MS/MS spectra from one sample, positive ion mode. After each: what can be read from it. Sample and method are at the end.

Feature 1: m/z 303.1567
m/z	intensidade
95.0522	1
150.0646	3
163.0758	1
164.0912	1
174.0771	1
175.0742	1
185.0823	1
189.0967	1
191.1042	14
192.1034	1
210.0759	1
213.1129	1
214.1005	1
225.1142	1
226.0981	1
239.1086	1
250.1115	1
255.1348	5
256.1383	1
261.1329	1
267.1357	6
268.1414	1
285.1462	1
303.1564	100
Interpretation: Likely formula C14H18N6O2 ([M+H]+, ion C14H19N6O2+). Retention time: 0.6 min.
Possible structures for C14H18N6O2 [M+H]+ (probability): Nc1nc(NC2CC2)c2ncn(C=C3CC3(CO)CO)c2n1 (0.31); C=CCNc1nc(N)nc2c1ncn2C=C1CC1(CO)CO (0.05); something else (0.64)
Peak assignments: 163.0758 = C10H11O2+; 174.0771 = C8H8N5+; 191.1042 = C8H11N6+; 225.1142 = C13H13N4+ (CH6N2O2 lost); 226.0981 = C13H12N3O+ (CH7N3O lost); 255.1348 = C13H15N6+ (CH4O2 lost); 267.1357 = C14H15N6+ (2 H2O lost); 285.1462 = C14H17N6O+ (H2O lost); 303.1564 = C14H19N6O2+ (precursor)

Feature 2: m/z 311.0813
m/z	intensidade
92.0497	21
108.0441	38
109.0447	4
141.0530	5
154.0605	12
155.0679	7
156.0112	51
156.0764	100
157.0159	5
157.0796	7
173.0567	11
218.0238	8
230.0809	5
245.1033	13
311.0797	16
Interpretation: [M+H]+ of C12H14N4O4S, probably Sulfadimethoxine, COc1cc(NS(=O)(=O)c2ccc(N)cc2)nc(OC)n1. Likely class: Benzene and substituted derivatives. Retention time: 3.8 min.
Possible structures for C12H14N4O4S [M+H]+ (probability): Sulfadimethoxine, COc1cc(NS(=O)(=O)c2ccc(N)cc2)nc(OC)n1 (0.79); sulphamoprine, COc1cc(OC)nc(NS(=O)(=O)c2ccc(N)cc2)n1 (0.09); Sulfadoxine, COc1ncnc(NS(=O)(=O)c2ccc(N)cc2)c1OC (0.05); something else (0.07)
Peak assignments: 92.0497 = C6H6N+ (piece *c1ccc(N)cc1); 108.0441 = C6H6NO+; 154.0605 = C6H8N3O2+ (piece *Nc1cc(OC)nc(OC)n1); 156.0112 = C6H6NO2S+ (piece *S(=O)(=O)c1ccc(N)cc1); 156.0764 = C6H10N3O2+ (piece *Nc1cc(OC)nc(OC)n1); 245.1033 = C12H13N4O2+ (H2O2S lost); 311.0797 = C12H15N4O4S+ (precursor)

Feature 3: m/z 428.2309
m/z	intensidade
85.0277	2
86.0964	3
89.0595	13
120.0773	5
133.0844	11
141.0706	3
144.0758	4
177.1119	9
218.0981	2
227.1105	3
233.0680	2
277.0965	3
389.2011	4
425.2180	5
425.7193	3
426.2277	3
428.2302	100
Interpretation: Fragments with one fitting formula: 144.0758 C5H10N3O2+, 89.0595 C4H9O2+, 86.0964 C5H12N+, 85.0277 C4H5O2+. Often a marker: 89.0595 (polyethylene glycol unit), 86.0964 (leucine or isoleucine immonium); isomers are possible. Retention time: 3.7 min.

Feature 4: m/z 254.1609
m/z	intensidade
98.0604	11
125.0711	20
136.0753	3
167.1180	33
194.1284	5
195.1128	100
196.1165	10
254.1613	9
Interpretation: [M+H]+ of C11H19N5O2; a weak lead is Verpacamide A, NC(N)=NCCCC1NC(=O)C2CCCN2C1=O or something close to it. Likely class: Carboxylic acids and derivatives. Retention time: 0.4 min.
Possible structures for C11H19N5O2 [M+H]+ (probability): Verpacamide A, NC(N)=NCCCC1NC(=O)C2CCCN2C1=O (0.68); something else (0.32)
Peak assignments: 98.0604 = C5H8NO+; 125.0711 = C6H9N2O+; 167.1180 = C9H15N2O+ (C2H5N3O lost); 194.1284 = C10H16N3O+ (CH4N2O lost); 195.1128 = C10H15N2O2+ (CH5N3 lost); 254.1613 = C11H20N5O2+ (precursor)

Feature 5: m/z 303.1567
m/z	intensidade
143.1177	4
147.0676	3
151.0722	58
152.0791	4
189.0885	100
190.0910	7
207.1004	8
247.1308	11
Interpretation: Likely formula C14H18N6O2 ([M+H]+, ion C14H19N6O2+). Likely class: Nucleoside and nucleotide analogues. Retention time: 2.2 min.
Peak assignments: 189.0885 = C8H9N6+

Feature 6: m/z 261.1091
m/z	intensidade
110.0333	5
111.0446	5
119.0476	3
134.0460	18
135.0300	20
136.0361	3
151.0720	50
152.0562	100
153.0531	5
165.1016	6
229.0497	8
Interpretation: Likely formula C11H12N6O2 ([M+H]+, ion C11H13N6O2+). Retention time: 0.8 min.
Possible structures for C11H12N6O2 [M+H]+ (probability): Nc1nc(N)c2ncn(C3C=CC(C(=O)O)C3)c2n1 (in silico) (0.19); something else (0.81)
Peak assignments: 111.0446 = C6H7O2+; 134.0460 = C5H4N5+; 135.0300 = C5H3N4O+; 152.0562 = C5H6N5O+; 165.1016 = C9H13N2O+ (C2N4O lost)

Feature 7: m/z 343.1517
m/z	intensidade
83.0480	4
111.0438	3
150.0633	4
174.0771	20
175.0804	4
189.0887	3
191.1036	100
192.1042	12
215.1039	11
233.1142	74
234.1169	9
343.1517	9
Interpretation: Likely formula C16H18N6O3 ([M+H]+, ion C16H19N6O3+). Retention time: 2.9 min.
Possible structures for C16H18N6O3 [M+H]+ (probability): CC(=O)Nc1nc(NC2CC2)c2ncn(C3C=CC(C(=O)O)C3)c2n1 (in silico) (0.18); something else (0.82)
Peak assignments: 174.0771 = C8H8N5+; 191.1036 = C8H11N6+; 215.1039 = C10H11N6+; 233.1142 = C10H13N6O+; 343.1517 = C16H19N6O3+ (precursor)

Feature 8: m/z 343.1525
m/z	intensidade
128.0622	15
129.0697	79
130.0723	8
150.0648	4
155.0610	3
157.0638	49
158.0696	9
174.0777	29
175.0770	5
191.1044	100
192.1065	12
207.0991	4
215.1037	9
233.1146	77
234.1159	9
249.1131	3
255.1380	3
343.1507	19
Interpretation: Likely formula C16H18N6O3 ([M+H]+, ion C16H19N6O3+). Retention time: 2.8 min.
Possible structures for C16H18N6O3 [M+H]+ (probability): CC(=O)Nc1nc(NC2CC2)c2ncn(C3C=CC(C(=O)O)C3)c2n1 (in silico) (0.18); something else (0.82)
Peak assignments: 128.0622 = C10H8+•; 129.0697 = C10H9+; 157.0638 = C11H9O+; 174.0777 = C8H8N5+; 191.1044 = C8H11N6+; 215.1037 = C10H11N6+; 233.1146 = C10H13N6O+; 343.1507 = C16H19N6O3+ (precursor)

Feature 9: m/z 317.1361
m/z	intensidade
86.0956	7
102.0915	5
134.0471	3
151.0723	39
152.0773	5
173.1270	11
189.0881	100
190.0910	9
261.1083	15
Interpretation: Fragments with one fitting formula: 102.0915 C5H12NO+, 86.0956 C5H12N+. Retention time: 2.3 min.

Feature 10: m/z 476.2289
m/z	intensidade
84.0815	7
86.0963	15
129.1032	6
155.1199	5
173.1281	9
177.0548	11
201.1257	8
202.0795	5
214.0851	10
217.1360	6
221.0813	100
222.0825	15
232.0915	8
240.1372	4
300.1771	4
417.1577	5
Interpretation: Fragments with one fitting formula: 173.1281 C8H17N2O2+, 86.0963 C5H12N+. Retention time: 2.9 min.

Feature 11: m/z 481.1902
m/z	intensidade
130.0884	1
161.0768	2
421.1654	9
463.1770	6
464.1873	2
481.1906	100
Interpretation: Likely formula C18H34O13 ([M+Na]+, ion C18H34NaO13+). This scan alone may not settle the call. Retention time: 0.5 min.
Peak assignments: 421.1654 = C16H30NaO11+ (C2H4O2 lost); 463.1770 = C18H32NaO12+ (H2O lost); 481.1906 = C18H34NaO13+ (precursor)

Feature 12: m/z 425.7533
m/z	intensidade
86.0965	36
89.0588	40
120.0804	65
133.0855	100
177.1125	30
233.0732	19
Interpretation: Fragments with one fitting formula: 120.0804 C8H10N+, 89.0588 C4H9O2+, 86.0965 C5H12N+. Often a marker: 120.0804 (phenylalanine immonium), 89.0588 (polyethylene glycol unit), 86.0965 (leucine or isoleucine immonium); isomers are possible. Retention time: 3.8 min.

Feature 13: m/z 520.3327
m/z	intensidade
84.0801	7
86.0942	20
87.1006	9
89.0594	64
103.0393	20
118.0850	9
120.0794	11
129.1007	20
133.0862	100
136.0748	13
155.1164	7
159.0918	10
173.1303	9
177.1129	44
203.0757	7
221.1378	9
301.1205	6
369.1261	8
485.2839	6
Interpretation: [M+NH4]+ of C22H46O12, probably undecaethylene glycol, OCCOCCOCCOCCOCCOCCOCCOCCOCCOCCOCCO. This scan alone may not settle the call. Retention time: 3.2 min.
Possible structures for C22H46O12 [M+NH4]+ (probability): undecaethylene glycol, OCCOCCOCCOCCOCCOCCOCCOCCOCCOCCOCCO (0.79); CCOC(O)COCCOCCOCCOCCOCCOCCOCCOCCOCCO (0.05); something else (0.16)
Peak assignments: 89.0594 = C4H9O2+ (piece *CCOCCO); 103.0393 = C4H7O3+; 133.0862 = C6H13O3+ (piece *CCOCCOCCO); 221.1378 = C10H21O5+ (piece *CCOCCOCCOCCOCCO)

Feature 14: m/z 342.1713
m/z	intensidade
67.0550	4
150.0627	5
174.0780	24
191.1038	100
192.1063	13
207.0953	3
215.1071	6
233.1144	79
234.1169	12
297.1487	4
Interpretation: Ion formula probably C20H24NO4+. This scan alone may not settle the call. Some main peaks are unassigned, so the spectrum may be mixed. Retention time: 2.9 min.

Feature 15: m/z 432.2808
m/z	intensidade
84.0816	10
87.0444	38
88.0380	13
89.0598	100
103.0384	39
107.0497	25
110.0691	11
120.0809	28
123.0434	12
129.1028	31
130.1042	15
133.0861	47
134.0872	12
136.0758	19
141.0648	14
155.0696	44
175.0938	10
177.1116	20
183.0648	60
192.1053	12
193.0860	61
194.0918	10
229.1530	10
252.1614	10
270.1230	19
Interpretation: The ion is C18H42NO10+. Likely class: Organooxygen compounds. This scan alone may not settle the call. Retention time: 3.0 min.
Peak assignments: 87.0444 = C4H7O2+; 89.0598 = C4H9O2+; 103.0384 = C4H7O3+; 107.0497 = C7H7O+; 123.0434 = C7H7O2+; 133.0861 = C6H13O3+; 155.0696 = C8H11O3+; 177.1116 = C8H17O4+; 183.0648 = C9H11O4+; 193.0860 = C11H13O3+

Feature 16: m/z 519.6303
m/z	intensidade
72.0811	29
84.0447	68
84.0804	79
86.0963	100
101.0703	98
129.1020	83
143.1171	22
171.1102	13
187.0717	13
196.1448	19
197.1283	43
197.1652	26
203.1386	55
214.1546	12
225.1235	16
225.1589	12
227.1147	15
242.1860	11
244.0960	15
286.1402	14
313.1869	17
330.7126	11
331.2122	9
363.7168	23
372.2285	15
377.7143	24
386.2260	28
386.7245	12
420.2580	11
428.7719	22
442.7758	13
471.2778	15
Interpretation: Fragments with one fitting formula: 129.1020 C6H13N2O+, 101.0703 C4H9N2O+, 86.0963 C5H12N+, 84.0804 C5H10N+, 84.0447 C4H6NO+, 72.0811 C4H10N+. Often a marker: 86.0963 (leucine or isoleucine immonium), 84.0804 (lysine or pipecolate immonium), 84.0447 (glutamate or glutamine fragment); isomers are possible. Retention time: 3.2 min.

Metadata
Sample origin: Homo sapiens
Instrument: maXis
Study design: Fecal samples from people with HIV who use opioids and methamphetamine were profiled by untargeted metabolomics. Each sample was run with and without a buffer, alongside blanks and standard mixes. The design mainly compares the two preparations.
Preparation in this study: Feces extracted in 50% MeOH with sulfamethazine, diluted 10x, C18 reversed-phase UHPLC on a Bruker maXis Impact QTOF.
Run details: clinical group: HIV infection with opioid and methamphetamine addiction; method: C18 RP-UHPLC, Bruker maXis Impact; material: feces; treatment: with buffer; extract: 50% methanol
Study: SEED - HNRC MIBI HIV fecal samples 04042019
